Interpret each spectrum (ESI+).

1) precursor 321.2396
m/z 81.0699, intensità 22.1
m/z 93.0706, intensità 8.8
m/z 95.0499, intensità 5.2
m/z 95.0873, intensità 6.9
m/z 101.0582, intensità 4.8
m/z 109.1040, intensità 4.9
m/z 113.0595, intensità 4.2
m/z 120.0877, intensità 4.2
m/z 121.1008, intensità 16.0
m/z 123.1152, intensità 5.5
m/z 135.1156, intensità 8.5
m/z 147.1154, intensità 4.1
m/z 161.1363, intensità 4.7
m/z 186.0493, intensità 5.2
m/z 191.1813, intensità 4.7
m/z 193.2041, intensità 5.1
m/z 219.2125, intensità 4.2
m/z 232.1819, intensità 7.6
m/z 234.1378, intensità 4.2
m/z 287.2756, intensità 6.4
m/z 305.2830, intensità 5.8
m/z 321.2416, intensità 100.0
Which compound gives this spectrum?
Ion formula probably C18H34NaO3+. It comes off at 328 s.

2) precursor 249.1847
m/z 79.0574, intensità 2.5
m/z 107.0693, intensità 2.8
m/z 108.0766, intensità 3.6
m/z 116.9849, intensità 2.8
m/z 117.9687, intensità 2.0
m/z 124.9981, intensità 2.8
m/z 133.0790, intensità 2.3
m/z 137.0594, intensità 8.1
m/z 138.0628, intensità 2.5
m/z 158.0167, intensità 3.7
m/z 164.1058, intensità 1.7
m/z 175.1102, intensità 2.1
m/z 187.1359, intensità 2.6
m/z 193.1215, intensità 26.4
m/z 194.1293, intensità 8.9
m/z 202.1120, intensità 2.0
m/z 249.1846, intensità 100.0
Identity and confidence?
[M+H]+ of C16H24O2; best candidate, uncertain: 3',5'-Bis(tert-butyl)-4'-hydroxyacetophenone, CC(=O)c1cc(C(C)(C)C)c(O)c(C(C)(C)C)c1. This scan alone may not settle the call. Confidence 0.55. It comes off at 284 s.
Assigned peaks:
  249.1846 = C16H25O2+ precursor
  194.1293 = C12H18O2+•
  193.1215 = C12H17O2+ (loss of C4H8)
  137.0594 = C8H9O2+
Ranked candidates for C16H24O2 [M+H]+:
  3',5'-Bis(tert-butyl)-4'-hydroxyacetophenone, CC(=O)c1cc(C(C)(C)C)c(O)c(C(C)(C)C)c1 55%
  2,5-bis(3-methylbutyl)cyclohexa-2,5-diene-1,4-dione, CC(C)CCC1=CC(=O)C(CCC(C)C)=CC1=O 5%
  1-(3,5-dibutyl-4-hydroxyphenyl)ethanone, CCCCc1cc(C(C)=O)cc(CCCC)c1O 3%
  other 37%

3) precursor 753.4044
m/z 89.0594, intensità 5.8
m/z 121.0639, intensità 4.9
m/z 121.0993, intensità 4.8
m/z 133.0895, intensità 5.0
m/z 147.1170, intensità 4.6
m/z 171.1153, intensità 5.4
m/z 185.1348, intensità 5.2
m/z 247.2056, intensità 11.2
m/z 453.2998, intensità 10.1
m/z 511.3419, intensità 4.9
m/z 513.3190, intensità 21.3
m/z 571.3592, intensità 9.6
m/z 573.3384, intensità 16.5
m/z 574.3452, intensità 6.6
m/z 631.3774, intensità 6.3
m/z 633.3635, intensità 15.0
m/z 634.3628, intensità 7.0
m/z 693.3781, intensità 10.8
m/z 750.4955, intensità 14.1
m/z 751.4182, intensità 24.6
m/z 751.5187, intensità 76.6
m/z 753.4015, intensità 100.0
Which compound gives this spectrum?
By mass alone: 147.1170 C11H15+, 89.0594 C4H9O2+. It comes off at 324 s.

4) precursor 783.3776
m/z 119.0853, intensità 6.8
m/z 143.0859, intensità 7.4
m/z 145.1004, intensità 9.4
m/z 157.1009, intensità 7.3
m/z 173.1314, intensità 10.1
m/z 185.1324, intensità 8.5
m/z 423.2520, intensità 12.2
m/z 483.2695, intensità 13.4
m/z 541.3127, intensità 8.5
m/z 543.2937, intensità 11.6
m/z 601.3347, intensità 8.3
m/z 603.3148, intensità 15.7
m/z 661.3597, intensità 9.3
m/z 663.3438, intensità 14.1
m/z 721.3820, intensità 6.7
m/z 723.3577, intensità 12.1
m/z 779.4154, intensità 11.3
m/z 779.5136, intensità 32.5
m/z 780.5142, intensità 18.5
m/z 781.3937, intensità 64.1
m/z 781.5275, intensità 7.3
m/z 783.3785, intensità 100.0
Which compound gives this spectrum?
Mass differences fit C2H4O2 to 723.3577, C6H12O6 to 603.3148. By mass alone: 157.1009 C12H13+, 145.1004 C11H13+, 143.0859 C11H11+, 119.0853 C9H11+. It comes off at 281 s.

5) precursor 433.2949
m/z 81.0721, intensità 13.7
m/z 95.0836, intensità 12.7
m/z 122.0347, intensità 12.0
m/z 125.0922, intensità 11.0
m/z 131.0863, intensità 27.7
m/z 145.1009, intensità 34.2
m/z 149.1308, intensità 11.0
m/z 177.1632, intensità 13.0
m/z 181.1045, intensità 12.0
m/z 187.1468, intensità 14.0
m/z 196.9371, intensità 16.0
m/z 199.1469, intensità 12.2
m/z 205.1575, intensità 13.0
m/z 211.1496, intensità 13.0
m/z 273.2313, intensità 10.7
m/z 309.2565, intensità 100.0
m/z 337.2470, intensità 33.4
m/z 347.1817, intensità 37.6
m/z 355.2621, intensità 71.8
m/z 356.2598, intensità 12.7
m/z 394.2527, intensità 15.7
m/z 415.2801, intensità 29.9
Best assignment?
Composition C26H41O5+; not identified further. It comes off at 285 s.

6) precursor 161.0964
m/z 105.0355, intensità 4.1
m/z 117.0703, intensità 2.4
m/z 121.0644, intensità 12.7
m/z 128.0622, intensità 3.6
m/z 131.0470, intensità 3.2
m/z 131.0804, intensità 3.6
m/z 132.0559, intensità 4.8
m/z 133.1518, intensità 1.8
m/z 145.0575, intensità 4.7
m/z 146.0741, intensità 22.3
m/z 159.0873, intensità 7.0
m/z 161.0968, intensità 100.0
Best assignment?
Ion formula probably C11H13O+. It comes off at 288 s.

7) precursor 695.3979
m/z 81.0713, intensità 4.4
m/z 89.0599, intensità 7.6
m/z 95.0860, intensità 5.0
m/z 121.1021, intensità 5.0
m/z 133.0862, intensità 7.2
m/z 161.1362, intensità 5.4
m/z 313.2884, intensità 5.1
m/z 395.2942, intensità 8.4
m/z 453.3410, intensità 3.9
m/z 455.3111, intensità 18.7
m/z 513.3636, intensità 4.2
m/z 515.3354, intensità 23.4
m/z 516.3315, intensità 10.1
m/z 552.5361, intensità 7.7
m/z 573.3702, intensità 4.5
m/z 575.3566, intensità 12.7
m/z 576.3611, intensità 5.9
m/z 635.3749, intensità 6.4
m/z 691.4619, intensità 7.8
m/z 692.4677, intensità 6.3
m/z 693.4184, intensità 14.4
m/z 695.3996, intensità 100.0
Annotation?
Mass differences fit C2H4O2 to 635.3749, C6H12O6 to 515.3354. By mass alone: 121.1021 C9H13+, 95.0860 C7H11+, 89.0599 C4H9O2+. Often a marker: 89.0599 (polyethylene glycol unit); isomers are possible. It comes off at 349 s.

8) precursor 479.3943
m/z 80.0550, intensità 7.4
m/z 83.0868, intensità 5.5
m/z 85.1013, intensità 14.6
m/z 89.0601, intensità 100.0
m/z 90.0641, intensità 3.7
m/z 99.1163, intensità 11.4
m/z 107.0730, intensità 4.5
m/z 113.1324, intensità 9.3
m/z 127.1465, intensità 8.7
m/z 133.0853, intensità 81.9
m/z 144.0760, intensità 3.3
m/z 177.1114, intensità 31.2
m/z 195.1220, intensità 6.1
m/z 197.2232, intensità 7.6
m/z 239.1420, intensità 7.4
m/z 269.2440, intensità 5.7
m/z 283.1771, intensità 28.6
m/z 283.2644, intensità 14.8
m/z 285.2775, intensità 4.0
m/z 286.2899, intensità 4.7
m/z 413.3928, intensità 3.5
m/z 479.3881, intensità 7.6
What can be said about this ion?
Tentatively 3,6,9,12,15,18-Hexaoxadotriacontan-1-ol, CCCCCCCCCCCCCCOCCOCCOCCOCCOCCOCCO or a related isomer (C26H54O7, [M+H]+). Likely class: Organooxygen compounds. Confidence 0.50. It comes off at 363 s.
Assigned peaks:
  283.1771 = C12H27O7+
  195.1220 = C8H19O5+
  113.1324 = C8H17+
  99.1163 = C7H15+
  85.1013 = C6H13+
Ranked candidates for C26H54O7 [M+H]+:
  3,6,9,12,15,18-Hexaoxadotriacontan-1-ol, CCCCCCCCCCCCCCOCCOCCOCCOCCOCCOCCO 28%
  other 72%

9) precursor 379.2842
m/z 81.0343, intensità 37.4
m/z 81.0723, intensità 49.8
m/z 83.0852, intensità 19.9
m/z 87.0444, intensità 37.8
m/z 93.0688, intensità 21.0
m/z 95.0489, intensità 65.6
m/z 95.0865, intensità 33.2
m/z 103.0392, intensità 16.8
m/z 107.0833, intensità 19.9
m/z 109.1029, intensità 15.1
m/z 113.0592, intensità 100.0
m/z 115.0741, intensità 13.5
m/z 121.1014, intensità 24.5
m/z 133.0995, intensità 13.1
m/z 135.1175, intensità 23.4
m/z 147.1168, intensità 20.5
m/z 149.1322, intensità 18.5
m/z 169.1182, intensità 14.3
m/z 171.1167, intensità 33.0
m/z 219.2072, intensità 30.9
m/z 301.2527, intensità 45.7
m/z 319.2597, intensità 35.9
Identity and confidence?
Likely formula C23H38O4 ([M+H]+, ion C23H39O4+). Confidence 0.82. It comes off at 360 s.
Assigned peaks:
  301.2527 = C21H33O+ (loss of C2H6O3)
  171.1167 = C13H15+
  149.1322 = C11H17+
  147.1168 = C11H15+
  135.1175 = C10H15+
  121.1014 = C9H13+
  113.0592 = C6H9O2+
  103.0392 = C4H7O3+
  95.0865 = C7H11+
  95.0489 = C6H7O+
  87.0444 = C4H7O2+
  83.0852 = C6H11+
  81.0343 = C5H5O+
Ranked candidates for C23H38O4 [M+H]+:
  Persenone A, CCCCCC=CCC=CCCCCCC=CC(=O)CC(O)COC(C)=O 51%
  other 49%

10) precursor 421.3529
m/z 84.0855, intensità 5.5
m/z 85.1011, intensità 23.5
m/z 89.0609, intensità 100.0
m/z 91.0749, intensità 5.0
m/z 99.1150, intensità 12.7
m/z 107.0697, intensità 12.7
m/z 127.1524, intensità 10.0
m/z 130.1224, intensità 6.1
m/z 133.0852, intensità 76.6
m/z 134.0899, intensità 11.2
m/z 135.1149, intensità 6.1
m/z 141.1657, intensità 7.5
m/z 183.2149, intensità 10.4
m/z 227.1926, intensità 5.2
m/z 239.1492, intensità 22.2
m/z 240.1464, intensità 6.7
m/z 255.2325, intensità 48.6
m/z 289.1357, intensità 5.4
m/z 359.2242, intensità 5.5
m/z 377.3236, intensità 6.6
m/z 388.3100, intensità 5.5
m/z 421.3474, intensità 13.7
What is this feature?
Composition C23H49O6+; not identified further. This scan alone may not settle the call. It comes off at 343 s.

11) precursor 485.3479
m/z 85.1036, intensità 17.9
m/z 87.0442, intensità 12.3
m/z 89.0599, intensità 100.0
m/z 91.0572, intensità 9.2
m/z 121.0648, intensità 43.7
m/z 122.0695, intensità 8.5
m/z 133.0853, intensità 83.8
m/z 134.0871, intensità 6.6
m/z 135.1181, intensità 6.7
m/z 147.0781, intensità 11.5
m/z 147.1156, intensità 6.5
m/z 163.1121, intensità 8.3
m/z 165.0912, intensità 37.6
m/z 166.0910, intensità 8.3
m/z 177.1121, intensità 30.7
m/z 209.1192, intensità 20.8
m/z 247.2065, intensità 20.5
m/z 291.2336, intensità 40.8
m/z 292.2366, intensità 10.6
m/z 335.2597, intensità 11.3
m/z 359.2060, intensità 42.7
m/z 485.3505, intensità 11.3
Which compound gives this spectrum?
Tentatively CCCCCCCCCc1ccc(OCCOCCOCCOCCOCCOCCO)cc1 or a related isomer (C27H48O7, [M+H]+). Likely class: Benzene and substituted derivatives. Confidence 0.51. It comes off at 306 s.
Assigned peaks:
  485.3505 = C27H49O7+ precursor
  359.2060 = C18H31O7+
  335.2597 = C21H35O3+
  291.2336 = C19H31O2+
  247.2065 = C17H27O+
  165.0912 = C10H13O2+
  163.1121 = C11H15O+
  121.0648 = C8H9O+
  87.0442 = C4H7O2+
Ranked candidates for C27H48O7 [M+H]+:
  CCCCCCCCCc1ccc(OCCOCCOCCOCCOCCOCCO)cc1 12%
  CCCCCCC(C)(C)c1ccc(OCCOCCOCCOCCOCCOCCO)cc1 12%
  other 76%

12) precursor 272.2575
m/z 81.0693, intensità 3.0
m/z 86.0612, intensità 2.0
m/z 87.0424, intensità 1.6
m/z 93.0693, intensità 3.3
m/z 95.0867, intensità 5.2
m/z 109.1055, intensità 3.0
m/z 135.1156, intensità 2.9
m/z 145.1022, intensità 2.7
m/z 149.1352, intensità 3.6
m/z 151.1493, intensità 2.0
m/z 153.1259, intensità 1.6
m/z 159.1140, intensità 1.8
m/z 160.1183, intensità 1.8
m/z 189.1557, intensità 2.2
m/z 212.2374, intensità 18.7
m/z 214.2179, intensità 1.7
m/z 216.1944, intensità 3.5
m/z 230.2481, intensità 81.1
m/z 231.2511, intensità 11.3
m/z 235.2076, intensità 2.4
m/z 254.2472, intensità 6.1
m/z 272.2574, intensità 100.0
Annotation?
Composition C16H34NO2+; not identified further. This scan alone may not settle the call. Confidence 0.92. It comes off at 285 s.
Assigned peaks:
  272.2574 = C16H34NO2+ precursor
  254.2472 = C16H32NO+ (loss of H2O)
  230.2481 = C14H32NO+ (loss of C2H2O)
  212.2374 = C14H30N+ (loss of C2H4O2)
  93.0693 = C7H9+
Ranked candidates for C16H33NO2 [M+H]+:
  N-dodecyl-N-(2-hydroxyethyl)acetamide, CCCCCCCCCCCCN(CCO)C(C)=O 16%
  other 84%

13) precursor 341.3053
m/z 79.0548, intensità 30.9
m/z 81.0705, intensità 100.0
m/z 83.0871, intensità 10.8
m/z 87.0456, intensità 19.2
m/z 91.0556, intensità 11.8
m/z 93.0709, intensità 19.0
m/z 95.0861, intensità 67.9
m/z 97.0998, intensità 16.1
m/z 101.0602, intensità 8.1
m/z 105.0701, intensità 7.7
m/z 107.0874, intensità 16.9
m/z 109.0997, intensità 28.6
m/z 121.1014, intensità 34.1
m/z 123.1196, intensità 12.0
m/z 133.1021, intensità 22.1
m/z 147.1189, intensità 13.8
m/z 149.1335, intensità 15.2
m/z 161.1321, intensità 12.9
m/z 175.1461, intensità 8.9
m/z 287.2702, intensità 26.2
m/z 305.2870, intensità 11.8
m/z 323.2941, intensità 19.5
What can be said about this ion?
Likely formula C21H40O3 ([M+H]+, ion C21H41O3+). Confidence 0.88. It comes off at 329 s.
Assigned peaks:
  323.2941 = C21H39O2+ (loss of H2O)
  161.1321 = C12H17+
  149.1335 = C11H17+
  133.1021 = C10H13+
  121.1014 = C9H13+
  105.0701 = C8H9+
  101.0602 = C5H9O2+
  95.0861 = C7H11+
  93.0709 = C7H9+
  81.0705 = C6H9+
  79.0548 = C6H7+

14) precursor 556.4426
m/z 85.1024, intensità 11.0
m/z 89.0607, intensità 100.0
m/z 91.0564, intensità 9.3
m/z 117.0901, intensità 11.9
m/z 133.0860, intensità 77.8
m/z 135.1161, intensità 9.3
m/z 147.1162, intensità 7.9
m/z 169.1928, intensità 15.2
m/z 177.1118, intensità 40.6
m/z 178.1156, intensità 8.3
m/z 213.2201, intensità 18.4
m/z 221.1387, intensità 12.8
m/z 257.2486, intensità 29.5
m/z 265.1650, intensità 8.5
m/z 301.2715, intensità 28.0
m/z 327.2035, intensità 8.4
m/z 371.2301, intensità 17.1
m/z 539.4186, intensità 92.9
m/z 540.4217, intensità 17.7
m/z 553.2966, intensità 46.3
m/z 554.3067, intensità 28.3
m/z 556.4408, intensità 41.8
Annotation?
Tentatively Octaethylene glycol monododecyl ether, CCCCCCCCCCCCOCCOCCOCCOCCOCCOCCOCCOCCO or a related isomer (C28H58O9, [M+NH4]+). Confidence 0.61. It comes off at 314 s.
Assigned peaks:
  556.4408 = C28H62NO9+ precursor
  539.4186 = C28H59O9+ (loss of NH3)
  371.2301 = C16H35O9+
  327.2035 = C14H31O8+
  265.1650 = C12H25O6+
  257.2486 = C16H33O2+
  221.1387 = C10H21O5+
  177.1118 = C8H17O4+
  147.1162 = C11H15+
  135.1161 = C10H15+
  133.0860 = C6H13O3+
  89.0607 = C4H9O2+
Ranked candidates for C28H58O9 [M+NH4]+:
  Octaethylene glycol monododecyl ether, CCCCCCCCCCCCOCCOCCOCCOCCOCCOCCOCCOCCO 61%
  other 39%

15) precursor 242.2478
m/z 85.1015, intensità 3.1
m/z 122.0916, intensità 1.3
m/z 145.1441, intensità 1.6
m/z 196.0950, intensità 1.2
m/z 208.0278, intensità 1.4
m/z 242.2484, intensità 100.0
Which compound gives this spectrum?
Composition C15H32NO+; not identified further. It comes off at 353 s.

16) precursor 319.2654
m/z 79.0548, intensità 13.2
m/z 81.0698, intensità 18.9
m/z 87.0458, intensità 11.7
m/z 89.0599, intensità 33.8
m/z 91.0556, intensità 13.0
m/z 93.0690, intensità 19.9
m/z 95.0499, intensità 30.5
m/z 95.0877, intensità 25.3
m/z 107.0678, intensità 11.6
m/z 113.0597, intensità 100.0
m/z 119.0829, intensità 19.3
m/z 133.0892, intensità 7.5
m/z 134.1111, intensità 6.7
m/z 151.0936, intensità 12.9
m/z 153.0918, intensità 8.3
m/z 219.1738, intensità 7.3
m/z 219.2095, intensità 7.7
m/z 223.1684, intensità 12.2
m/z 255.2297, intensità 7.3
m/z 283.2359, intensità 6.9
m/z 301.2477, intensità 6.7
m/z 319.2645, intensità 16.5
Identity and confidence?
By mass alone: 153.0918 C9H13O2+, 95.0499 C6H7O+, 93.0690 C7H9+, 89.0599 C4H9O2+, 81.0698 C6H9+, 79.0548 C6H7+. Often a marker: 89.0599 (polyethylene glycol unit); isomers are possible. It comes off at 321 s.

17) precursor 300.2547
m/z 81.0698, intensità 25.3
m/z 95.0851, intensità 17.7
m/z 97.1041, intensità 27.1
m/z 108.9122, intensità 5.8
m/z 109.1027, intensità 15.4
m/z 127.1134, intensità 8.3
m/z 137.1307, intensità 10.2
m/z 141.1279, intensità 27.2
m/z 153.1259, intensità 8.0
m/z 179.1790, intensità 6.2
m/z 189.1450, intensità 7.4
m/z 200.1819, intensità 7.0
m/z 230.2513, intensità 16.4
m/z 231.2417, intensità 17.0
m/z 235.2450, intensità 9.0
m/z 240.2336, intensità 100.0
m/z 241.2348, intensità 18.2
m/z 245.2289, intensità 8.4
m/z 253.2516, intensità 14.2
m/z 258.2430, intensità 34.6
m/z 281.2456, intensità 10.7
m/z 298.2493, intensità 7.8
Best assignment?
Ion formula probably C17H34NO3+. Confidence 0.54. It comes off at 325 s.
Assigned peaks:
  258.2430 = C15H32NO2+ (loss of C2H2O)
  240.2336 = C15H30NO+ (loss of C2H4O2)
  179.1790 = C13H23+
  141.1279 = C9H17O+
  95.0851 = C7H11+
  81.0698 = C6H9+

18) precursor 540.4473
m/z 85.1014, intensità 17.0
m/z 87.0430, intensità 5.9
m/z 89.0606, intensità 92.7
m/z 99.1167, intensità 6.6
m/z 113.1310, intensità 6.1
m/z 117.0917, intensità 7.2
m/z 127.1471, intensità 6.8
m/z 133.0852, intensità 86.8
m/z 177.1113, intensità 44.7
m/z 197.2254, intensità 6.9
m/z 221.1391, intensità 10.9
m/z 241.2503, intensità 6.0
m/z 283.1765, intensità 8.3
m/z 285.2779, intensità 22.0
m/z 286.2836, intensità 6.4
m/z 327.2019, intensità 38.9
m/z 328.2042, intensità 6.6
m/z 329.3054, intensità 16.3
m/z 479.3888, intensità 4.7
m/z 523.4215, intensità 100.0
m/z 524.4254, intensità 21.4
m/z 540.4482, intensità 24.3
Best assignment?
Tentatively CCCCCCCCCCCCCCOCCOCCOCCOCCOCCOCCOCCO or a related isomer (C28H58O8, [M+NH4]+). Likely class: Organooxygen compounds. Confidence 0.52. It comes off at 359 s.
Assigned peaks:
  540.4482 = C28H62NO8+ precursor
  523.4215 = C28H59O8+ (loss of NH3)
  327.2019 = C14H31O8+
  285.2779 = C18H37O2+
  283.1765 = C12H27O7+
  197.2254 = C14H29+
  117.0917 = C6H13O2+
  99.1167 = C7H15+
  85.1014 = C6H13+
Ranked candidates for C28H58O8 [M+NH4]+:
  CCCCCCCCCCCCCCOCCOCCOCCOCCOCCOCCOCCO 32%
  other 68%

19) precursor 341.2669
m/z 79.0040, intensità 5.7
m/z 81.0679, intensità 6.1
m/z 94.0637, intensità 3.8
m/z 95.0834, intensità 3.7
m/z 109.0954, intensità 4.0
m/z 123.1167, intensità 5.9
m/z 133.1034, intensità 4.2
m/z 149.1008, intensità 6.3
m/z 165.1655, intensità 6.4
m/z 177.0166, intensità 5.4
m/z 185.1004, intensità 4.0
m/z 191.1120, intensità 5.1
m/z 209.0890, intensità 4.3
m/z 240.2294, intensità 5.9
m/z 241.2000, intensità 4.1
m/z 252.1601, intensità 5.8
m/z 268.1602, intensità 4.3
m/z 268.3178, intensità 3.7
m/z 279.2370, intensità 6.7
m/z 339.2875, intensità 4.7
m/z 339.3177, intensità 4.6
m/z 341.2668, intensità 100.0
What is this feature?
Composition C18H38NaO4+; not identified further. Another ion of the same compound would help confirm this. It comes off at 324 s.

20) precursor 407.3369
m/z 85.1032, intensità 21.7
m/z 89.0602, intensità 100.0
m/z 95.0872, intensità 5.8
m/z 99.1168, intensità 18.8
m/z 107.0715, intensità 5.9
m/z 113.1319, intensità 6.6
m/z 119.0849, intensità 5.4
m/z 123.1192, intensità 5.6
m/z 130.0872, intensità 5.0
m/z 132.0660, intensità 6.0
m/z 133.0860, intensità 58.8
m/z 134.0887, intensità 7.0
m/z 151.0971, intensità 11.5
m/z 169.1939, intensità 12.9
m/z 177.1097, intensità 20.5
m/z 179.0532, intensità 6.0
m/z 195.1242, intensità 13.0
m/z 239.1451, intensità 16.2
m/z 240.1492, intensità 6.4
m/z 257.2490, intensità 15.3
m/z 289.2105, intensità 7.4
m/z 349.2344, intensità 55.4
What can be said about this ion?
Likely Laureth-5, CCCCCCCCCCCCOCCOCCOCCOCCOCCO or a close isomer (C22H46O6, [M+H]+). Likely class: Organooxygen compounds. Confidence 0.75. It comes off at 319 s.
Assigned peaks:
  257.2490 = C16H33O2+
  151.0971 = C6H15O4+
  119.0849 = C9H11+
  113.1319 = C8H17+
  99.1168 = C7H15+
Ranked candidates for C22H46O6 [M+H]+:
  Laureth-5, CCCCCCCCCCCCOCCOCCOCCOCCOCCO 31%
  CCCCCCCC(C)CCCOCCOCCOCCOCCOCCO 11%
  CCCCCCC(C)CCCCOCCOCCOCCOCCOCCO 4%
  CCCCCCCCC(C)CCOCCOCCOCCOCCOCCO 3%
  other 51%

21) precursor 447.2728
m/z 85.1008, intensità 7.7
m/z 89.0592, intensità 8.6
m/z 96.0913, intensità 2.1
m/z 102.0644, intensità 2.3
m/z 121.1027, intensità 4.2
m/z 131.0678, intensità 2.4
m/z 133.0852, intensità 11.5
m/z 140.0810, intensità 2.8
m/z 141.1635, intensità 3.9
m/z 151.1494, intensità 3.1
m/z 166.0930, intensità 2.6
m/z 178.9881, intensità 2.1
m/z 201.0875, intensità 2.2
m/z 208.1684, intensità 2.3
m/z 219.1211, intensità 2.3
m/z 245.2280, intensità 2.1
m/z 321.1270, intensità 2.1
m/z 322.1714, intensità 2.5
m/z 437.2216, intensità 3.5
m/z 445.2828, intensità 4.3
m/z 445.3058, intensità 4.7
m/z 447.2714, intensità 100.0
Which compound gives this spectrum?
By mass alone: 141.1635 C10H21+, 89.0592 C4H9O2+, 85.1008 C6H13+. Often a marker: 89.0592 (polyethylene glycol unit); isomers are possible. It comes off at 346 s.

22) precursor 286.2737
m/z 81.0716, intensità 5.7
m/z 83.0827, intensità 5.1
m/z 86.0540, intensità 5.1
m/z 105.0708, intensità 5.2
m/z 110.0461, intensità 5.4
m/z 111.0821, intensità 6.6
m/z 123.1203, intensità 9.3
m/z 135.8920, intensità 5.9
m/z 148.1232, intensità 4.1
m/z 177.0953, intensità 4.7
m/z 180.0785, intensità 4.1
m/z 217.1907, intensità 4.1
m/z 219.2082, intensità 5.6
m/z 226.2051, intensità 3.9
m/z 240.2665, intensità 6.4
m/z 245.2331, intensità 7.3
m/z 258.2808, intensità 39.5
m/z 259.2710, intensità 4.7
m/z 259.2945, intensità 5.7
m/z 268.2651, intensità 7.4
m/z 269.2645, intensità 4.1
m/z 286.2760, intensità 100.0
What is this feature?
Composition C17H36NO2+; not identified further. It comes off at 327 s.

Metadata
Organism: Homo sapiens
Mass spectrometer: maXis
Study design: Fecal swab extracts from American Gut participants were profiled by untargeted LC-MS/MS. The design compares people who eat more than 30 types of plants per week with those who eat fewer than 10.
Extract: 90% ethanol-water
Material: feces (swab extract)
Data set: AMG Veg 500 09222016
